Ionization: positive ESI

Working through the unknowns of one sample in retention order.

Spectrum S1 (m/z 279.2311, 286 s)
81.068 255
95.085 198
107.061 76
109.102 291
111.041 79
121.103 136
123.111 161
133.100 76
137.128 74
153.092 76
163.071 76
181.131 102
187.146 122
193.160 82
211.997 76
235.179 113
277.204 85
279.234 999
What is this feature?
Small ions: 153.092 C9H13O2+, 109.102 C8H13+, 95.085 C7H11+. Formula: undetermined. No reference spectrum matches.

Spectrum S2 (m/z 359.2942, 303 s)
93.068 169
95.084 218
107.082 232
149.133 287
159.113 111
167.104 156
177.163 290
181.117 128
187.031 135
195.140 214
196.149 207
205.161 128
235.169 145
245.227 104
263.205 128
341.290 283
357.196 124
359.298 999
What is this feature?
Small ions: 149.133 C11H17+. Formula: undetermined. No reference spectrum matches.

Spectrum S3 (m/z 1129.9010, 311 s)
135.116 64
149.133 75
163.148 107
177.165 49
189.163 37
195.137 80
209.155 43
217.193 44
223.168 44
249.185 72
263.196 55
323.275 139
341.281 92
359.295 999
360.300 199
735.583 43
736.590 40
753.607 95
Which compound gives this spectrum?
Small ions: 163.148 C12H19+, 149.133 C11H17+, 135.116 C10H15+. Formula: undetermined. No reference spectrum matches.

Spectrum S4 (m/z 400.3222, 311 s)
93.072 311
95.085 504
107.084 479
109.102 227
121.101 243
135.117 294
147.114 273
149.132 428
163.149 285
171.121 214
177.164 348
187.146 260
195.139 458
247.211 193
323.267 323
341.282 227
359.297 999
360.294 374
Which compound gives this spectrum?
Best ion formula, uncertain: C26H42NO2+. Another ion of the same compound would help confirm this.

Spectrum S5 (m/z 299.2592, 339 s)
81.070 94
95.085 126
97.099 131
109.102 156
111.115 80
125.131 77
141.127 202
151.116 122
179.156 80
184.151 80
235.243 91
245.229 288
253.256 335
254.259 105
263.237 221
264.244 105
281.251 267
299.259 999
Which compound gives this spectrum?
Composition C18H35O3+; not identified further. This scan alone may not settle the call.

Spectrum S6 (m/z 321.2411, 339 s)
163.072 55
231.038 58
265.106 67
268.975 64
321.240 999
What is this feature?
Composition C18H34NaO3+; not identified further. Another ion of the same compound would help confirm this.

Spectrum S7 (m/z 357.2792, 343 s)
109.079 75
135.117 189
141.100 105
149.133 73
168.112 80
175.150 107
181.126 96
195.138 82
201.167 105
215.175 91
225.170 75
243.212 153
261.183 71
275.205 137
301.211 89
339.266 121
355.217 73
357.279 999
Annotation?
Best ion formula, uncertain: C24H37O2+.

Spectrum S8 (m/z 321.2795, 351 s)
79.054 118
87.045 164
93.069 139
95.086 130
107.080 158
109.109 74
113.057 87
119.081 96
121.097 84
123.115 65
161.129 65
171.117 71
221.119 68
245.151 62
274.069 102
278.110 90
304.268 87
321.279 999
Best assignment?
Likely formula C21H36O2 ([M+H]+, ion C21H37O2+).

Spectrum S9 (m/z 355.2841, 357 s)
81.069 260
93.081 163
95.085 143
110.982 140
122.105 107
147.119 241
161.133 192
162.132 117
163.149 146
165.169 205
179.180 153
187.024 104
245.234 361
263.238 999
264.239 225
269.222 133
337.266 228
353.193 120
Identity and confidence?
A weak lead: MG 18:2, C21H38O4, [M+H]+. Some main peaks are unassigned, so the spectrum may be mixed.

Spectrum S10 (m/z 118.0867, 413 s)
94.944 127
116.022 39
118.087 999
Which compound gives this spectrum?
Best ion formula, uncertain: C5H12NO2+. This scan alone may not settle the call.

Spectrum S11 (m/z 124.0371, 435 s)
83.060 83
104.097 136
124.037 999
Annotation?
Best ion formula, uncertain: C4H7NNaO2+. This scan alone may not settle the call.

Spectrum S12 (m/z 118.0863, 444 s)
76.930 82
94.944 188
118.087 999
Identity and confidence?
Best ion formula, uncertain: C5H12NO2+. This scan alone may not settle the call.

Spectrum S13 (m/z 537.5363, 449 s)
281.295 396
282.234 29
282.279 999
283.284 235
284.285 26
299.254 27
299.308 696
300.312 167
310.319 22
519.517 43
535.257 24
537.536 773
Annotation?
[M+H]+ of C34H68N2O2; a weak lead is N-[2-(hexadecanoylamino)ethyl]hexadecanamide, CCCCCCCCCCCCCCCC(=O)NCCNC(=O)CCCCCCCCCCCCCCC or something close to it. Class: Fatty Acyls. This scan alone may not settle the call.
Fragment ions: 281.295 C18H37N2+; 282.279 C18H36NO+; 537.536 precursor
Ranked candidates for C34H68N2O2 [M+H]+: 63% N-[2-(hexadecanoylamino)ethyl]hexadecanamide, CCCCCCCCCCCCCCCC(=O)NCCNC(=O)CCCCCCCCCCCCCCC; 37% other

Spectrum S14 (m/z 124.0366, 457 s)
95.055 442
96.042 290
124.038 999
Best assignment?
Best ion formula, uncertain: C4H7NNaO2+. This scan alone may not settle the call.

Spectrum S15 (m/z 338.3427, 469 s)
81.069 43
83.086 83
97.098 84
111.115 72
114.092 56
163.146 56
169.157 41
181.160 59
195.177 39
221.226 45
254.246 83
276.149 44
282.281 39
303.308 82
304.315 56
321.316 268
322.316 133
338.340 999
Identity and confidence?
Probably FA 22:1 amide, C22H43NO, as [M+H]+.
